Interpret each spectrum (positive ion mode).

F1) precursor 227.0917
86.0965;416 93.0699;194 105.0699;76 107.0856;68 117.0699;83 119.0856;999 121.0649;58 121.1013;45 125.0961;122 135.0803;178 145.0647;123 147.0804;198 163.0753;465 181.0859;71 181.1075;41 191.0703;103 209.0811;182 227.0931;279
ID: Neutral losses: H2O to 209.0811, 2 H2O to 191.0703, CH2O2 + H2O to 163.0753. Low-mass fragments fit 135.0803 C9H11O+, 125.0961 C8H13O+, 121.0649 C8H9O+, 119.0856 C9H11+, 117.0699 C9H9+, 107.0856 C8H11+, 105.0699 C8H9+, 93.0699 C7H9+. Formula: undetermined. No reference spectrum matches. Elutes at 108 s.

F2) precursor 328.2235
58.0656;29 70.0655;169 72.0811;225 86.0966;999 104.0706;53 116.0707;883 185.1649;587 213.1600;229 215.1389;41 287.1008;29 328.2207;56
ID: [M+H]+ of C16H29N3O4; a weak lead is Leu-Val-Pro, CC(C)CC(N)C(=O)NC(C(=O)N1CCCC1C(=O)O)C(C)C or something close to it. Class: Carboxylic acids and derivatives. (p = 0.52). Elutes at 105 s.
Annotated peaks: 70.0655 C4H8N+ | 72.0811 C4H10N+ | 86.0966 C5H12N+ | 104.0706 C4H10NO2+ | 116.0707 C5H10NO2+ | 185.1649 C10H21N2O+ | 213.1600 C11H21N2O2+ | 215.1389 C10H19N2O3+ | 328.2207 precursor
Structure candidates for C16H29N3O4 [M+H]+, most likely first: Ile-Val-Pro, CCC(C)C(N)C(=O)NC(C(=O)N1CCCC1C(=O)O)C(C)C 10% | Val-Ile-Pro, CCC(C)C(NC(=O)C(N)C(C)C)C(=O)N1CCCC1C(=O)O 8% | Leu-Val-Pro, CC(C)CC(N)C(=O)NC(C(=O)N1CCCC1C(=O)O)C(C)C 6% | Val-Leu-Pro, CC(C)CC(NC(=O)C(N)C(C)C)C(=O)N1CCCC1C(=O)O 4% | other 72%

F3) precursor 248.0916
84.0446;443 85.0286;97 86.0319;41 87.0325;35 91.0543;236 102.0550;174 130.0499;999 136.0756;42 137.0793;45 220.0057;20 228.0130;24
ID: [M+H-H2O]+ of C13H15NO5; a weak lead is N-Phenylacetylglutamic acid, O=C(O)CCC(NC(=O)Cc1ccccc1)C(=O)O or something close to it. Class: Carboxylic acids and derivatives. (p = 0.62). Elutes at 102 s.
Annotated peaks: 84.0446 C4H6NO+ | 85.0286 C4H5O2+ | 91.0543 C7H7+ | 102.0550 C4H8NO2+ | 130.0499 C5H8NO3+ | 136.0756 C8H10NO+
Structure candidates for C13H15NO5 [M+H-H2O]+, most likely first: N-Phenylacetylglutamic acid, O=C(O)CCC(NC(=O)Cc1ccccc1)C(=O)O 44% | other 56%

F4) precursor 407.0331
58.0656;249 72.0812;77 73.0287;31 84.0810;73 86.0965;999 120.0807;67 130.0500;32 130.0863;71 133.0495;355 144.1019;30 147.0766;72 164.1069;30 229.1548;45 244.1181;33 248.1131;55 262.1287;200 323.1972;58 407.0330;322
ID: Ion formula probably C15H25Br2N2O+. (p = 0.58). Elutes at 97 s.
Annotated peaks: 58.0656 C3H8N+ | 72.0812 C4H10N+ | 84.0810 C5H10N+ | 86.0965 C5H12N+ | 120.0807 C8H10N+ | 407.0330 precursor
Structure candidates for C15H24Br2N2O [M+H]+, most likely first: Aplysamine-1, CN(C)CCCOc1c(Br)cc(CCN(C)C)cc1Br 39% | CNCCCc1cc(Br)c(OCCCN(C)C)c(Br)c1 (in silico) 3% | other 58%

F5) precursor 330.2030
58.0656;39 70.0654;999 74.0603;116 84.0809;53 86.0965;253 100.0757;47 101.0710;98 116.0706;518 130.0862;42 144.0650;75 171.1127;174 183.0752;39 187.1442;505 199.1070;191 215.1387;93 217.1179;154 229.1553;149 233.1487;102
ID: Likely formula C15H27N3O5 ([M+H]+, ion C15H28N3O5+). Class: Carboxylic acids and derivatives. (p = 0.98). Elutes at 95 s.
Annotated peaks: 70.0654 C4H8N+ | 74.0603 C3H8NO+ | 84.0809 C5H10N+ | 86.0965 C5H12N+ | 100.0757 C5H10NO+ | 101.0710 C4H9N2O+ | 116.0706 C5H10NO2+ | 130.0862 C6H12NO2+ | 144.0650 C6H10NO3+ | 171.1127 C8H15N2O2+ | 187.1442 C9H19N2O2+ | 199.1070 C9H15N2O3+ | 215.1387 C10H19N2O3+ | 217.1179 C9H17N2O4+ | 229.1553 C11H21N2O3+ | 233.1487 C10H21N2O4+ (loss of C5H7NO)
Structure candidates for C15H27N3O5 [M+H]+, most likely first: Thr-Ile-Pro, CCC(C)C(NC(=O)C(N)C(C)O)C(=O)N1CCCC1C(=O)O 18% | Thr-Pro-Ile, CCC(C)C(NC(=O)C1CCCN1C(=O)C(N)C(C)O)C(=O)O 4% | other 78%

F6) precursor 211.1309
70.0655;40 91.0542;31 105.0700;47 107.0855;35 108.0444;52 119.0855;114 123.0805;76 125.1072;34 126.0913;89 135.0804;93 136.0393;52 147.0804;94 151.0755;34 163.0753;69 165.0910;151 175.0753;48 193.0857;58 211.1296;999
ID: Low-mass fragments fit 151.0755 C9H11O2+, 135.0804 C9H11O+, 123.0805 C8H11O+, 119.0855 C9H11+, 107.0855 C8H11+, 91.0542 C7H7+. Possible markers: 91.0542 (benzyl or tropylium). Formula: undetermined. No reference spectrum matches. Elutes at 107 s.

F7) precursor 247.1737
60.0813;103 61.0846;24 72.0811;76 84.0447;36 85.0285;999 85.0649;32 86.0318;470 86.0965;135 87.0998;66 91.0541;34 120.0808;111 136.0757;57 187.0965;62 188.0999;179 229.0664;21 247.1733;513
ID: Ion formula probably C12H24NO4+. What was isolated is the M+1 isotope of that ion. (p = 0.72). Elutes at 96 s.

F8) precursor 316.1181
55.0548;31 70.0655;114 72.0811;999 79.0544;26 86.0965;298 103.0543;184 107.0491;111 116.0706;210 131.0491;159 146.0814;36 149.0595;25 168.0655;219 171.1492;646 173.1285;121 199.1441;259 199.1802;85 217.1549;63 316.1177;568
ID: Ion formula probably C17H18NO5+. A better scan would help confirm this. (p = 0.74). Elutes at 108 s.
Annotated peaks: 70.0655 C4H8N+ | 72.0811 C4H10N+ | 86.0965 C5H12N+ | 103.0543 C8H7+ | 107.0491 C7H7O+ | 116.0706 C5H10NO2+ | 131.0491 C9H7O+ | 168.0655 C8H10NO3+ | 316.1177 precursor

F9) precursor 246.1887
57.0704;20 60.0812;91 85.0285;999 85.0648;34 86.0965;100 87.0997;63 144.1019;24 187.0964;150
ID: Low-mass fragments fit 86.0965 C5H12N+, 60.0812 C3H10N+. Formula: undetermined. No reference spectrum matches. Elutes at 96 s.

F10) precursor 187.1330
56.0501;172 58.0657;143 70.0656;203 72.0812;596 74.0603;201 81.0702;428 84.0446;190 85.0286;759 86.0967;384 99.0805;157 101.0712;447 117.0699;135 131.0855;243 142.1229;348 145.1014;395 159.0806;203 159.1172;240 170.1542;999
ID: Low-mass fragments fit 142.1229 C8H16NO+, 99.0805 C6H11O+, 85.0286 C4H5O2+, 81.0702 C6H9+. Formula: undetermined. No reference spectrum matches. Elutes at 110 s.

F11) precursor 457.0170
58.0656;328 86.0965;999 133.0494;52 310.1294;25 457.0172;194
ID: Low-mass fragments fit 133.0494 C5H9O4+, 86.0965 C5H12N+, 58.0656 C3H8N+. Possible markers: 86.0965 (leucine or isoleucine immonium). Ranked ion formulas (unconfirmed): C11H15N4O12P2+ 0.22; C20H13N2O7S2+ 0.09. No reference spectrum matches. Elutes at 99 s.

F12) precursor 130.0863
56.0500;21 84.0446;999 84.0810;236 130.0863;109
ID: [M+H]+ of C6H11NO2; best candidate, uncertain: Pipecolic acid, O=C(O)C1CCCCN1. Class: Carboxylic acids and derivatives. (p = 0.68). Elutes at 111 s.
Annotated peaks: 84.0446 C4H6NO+ (loss of C2H6O) | 84.0810 C5H10N+ (loss of CH2O2) | 130.0863 precursor
Structure candidates for C6H11NO2 [M+H]+, most likely first: Pipecolic acid, O=C(O)C1CCCCN1 68% | other 32%

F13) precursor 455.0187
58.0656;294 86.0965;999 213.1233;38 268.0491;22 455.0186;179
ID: Low-mass fragments fit 86.0965 C5H12N+, 58.0656 C3H8N+. Possible markers: 86.0965 (leucine or isoleucine immonium). Ranked ion formulas (unconfirmed): C12H17N4O9P2S+ 0.19. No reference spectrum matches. Elutes at 101 s.

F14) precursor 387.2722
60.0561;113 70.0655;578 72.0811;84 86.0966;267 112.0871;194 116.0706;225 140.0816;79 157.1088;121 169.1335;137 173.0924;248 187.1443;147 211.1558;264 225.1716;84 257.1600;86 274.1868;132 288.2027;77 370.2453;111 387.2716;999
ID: Likely formula C17H34N6O4 ([M+H]+, ion C17H35N6O4+). Class: Polypeptides. (p = 0.94). Elutes at 110 s.
Annotated peaks: 70.0655 C4H8N+ | 72.0811 C4H10N+ | 86.0966 C5H12N+ | 112.0871 C5H10N3+ | 116.0706 C5H10NO2+ | 140.0816 C6H10N3O+ | 157.1088 C6H13N4O+ | 169.1335 C9H17N2O+ | 173.0924 C7H13N2O3+ | 187.1443 C9H19N2O2+ | 211.1558 C10H19N4O+ | 225.1716 C11H21N4O+ | 257.1600 C11H21N4O3+ | 274.1868 C11H24N5O3+ | 288.2027 C12H26N5O3+ (loss of C5H9NO) | 370.2453 C17H32N5O4+ (loss of NH3) | 387.2716 precursor
Structure candidates for C17H34N6O4 [M+H]+, most likely first: Arg-Val-Ile, CCC(C)C(NC(=O)C(NC(=O)C(N)CCCN=C(N)N)C(C)C)C(=O)O 17% | Arg-Val-Leu, CC(C)CC(NC(=O)C(NC(=O)C(N)CCCN=C(N)N)C(C)C)C(=O)O 9% | other 74%

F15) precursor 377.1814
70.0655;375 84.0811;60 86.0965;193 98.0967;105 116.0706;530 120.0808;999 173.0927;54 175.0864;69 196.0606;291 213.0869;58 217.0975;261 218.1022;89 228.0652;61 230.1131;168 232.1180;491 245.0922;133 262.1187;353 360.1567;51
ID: [M+H]+ of C18H24N4O5; probably Phe-Asn-Pro, NC(=O)CC(NC(=O)C(N)Cc1ccccc1)C(=O)N1CCCC1C(=O)O or a near isomer. Class: Carboxylic acids and derivatives. (p = 0.75). Elutes at 100 s.
Annotated peaks: 70.0655 C4H8N+ | 84.0811 C5H10N+ | 86.0965 C5H12N+ | 98.0967 C6H12N+ | 116.0706 C5H10NO2+ | 120.0808 C8H10N+ | 173.0927 C7H13N2O3+ | 175.0864 C10H11N2O+ | 196.0606 C9H10NO4+ | 213.0869 C9H13N2O4+ | 217.0975 C12H13N2O2+ | 228.0652 C13H10NO3+ | 230.1131 C9H16N3O4+ | 232.1180 C10H18NO5+ | 245.0922 C13H13N2O3+ | 262.1187 C13H16N3O3+
Structure candidates for C18H24N4O5 [M+H]+, most likely first: Phe-Asn-Pro, NC(=O)CC(NC(=O)C(N)Cc1ccccc1)C(=O)N1CCCC1C(=O)O 75% | other 25%

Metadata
Source given for the study: environmental samples
Instrument: Q Exactive
Run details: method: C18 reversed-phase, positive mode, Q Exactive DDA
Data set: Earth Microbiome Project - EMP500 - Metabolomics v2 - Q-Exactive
